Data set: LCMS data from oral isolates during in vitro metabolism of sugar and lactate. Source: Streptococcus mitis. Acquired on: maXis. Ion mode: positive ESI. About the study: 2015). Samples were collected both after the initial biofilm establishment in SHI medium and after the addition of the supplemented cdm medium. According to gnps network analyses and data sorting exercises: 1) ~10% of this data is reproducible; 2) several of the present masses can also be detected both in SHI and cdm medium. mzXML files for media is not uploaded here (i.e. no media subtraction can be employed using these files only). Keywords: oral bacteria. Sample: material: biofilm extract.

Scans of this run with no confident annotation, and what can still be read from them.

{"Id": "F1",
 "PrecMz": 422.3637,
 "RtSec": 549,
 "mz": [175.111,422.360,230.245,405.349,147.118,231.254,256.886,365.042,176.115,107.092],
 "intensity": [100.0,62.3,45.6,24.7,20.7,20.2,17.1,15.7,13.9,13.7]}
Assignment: Best ion formula, uncertain: C26H48NO3+. Much of the strong signal is not assigned to this ion.

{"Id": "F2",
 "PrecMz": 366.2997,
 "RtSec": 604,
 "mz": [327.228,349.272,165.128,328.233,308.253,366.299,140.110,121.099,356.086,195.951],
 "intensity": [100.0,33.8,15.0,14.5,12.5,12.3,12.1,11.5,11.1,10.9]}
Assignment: Best ion formula, uncertain: C22H40NO3+. This scan alone may not settle the call. Much of the strong signal is not assigned to this ion.

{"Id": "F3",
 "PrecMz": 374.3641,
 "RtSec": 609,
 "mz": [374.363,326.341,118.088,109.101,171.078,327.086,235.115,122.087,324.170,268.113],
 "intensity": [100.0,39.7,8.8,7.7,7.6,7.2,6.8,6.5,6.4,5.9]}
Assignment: Best ion formula, uncertain: C22H48NO3+.

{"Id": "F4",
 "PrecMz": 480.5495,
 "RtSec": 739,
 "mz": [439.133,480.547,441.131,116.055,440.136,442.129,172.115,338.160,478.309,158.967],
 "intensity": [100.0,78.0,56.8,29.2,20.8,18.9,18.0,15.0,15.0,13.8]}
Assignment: Unknown.

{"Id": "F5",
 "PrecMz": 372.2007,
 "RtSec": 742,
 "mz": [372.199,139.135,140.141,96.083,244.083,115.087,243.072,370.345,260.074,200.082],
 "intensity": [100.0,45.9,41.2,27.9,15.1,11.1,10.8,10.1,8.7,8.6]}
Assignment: Low-mass fragments fit 140.141 C9H18N+, 115.087 C5H11N2O+.

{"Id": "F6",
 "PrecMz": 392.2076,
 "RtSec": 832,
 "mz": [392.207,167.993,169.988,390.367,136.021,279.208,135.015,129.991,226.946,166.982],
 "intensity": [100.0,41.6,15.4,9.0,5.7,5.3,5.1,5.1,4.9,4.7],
 "ion": ["precursor","C7H6NS2+","","","C7H6NS+","C21H27+","","","",""]}
Assignment: Ion C22H34NOS2+, likely [M+H]+ of C22H33NOS2; structure open. This scan alone may not settle the call. (p = 0.76).
Chance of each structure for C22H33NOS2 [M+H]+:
CCCCCCCCCCCCCCC(=O)Sc1nc2ccccc2s1 (in silico) 0.10
other 0.90

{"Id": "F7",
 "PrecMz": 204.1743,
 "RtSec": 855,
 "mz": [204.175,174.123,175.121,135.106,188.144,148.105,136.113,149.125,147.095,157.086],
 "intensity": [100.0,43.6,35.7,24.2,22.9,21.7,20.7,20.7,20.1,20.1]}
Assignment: Best ion formula, uncertain: C14H22N+. This scan alone may not settle the call. Much of the strong signal is not assigned to this ion.
